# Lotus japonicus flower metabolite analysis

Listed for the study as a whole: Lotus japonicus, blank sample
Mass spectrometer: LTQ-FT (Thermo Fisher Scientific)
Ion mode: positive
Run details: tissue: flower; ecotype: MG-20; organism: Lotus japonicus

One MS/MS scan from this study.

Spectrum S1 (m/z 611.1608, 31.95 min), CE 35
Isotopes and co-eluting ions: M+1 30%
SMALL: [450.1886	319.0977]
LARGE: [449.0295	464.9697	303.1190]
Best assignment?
Ion formula probably C27H31O16+. A better scan would help confirm this. Some main peaks are unassigned, so the spectrum may be mixed.
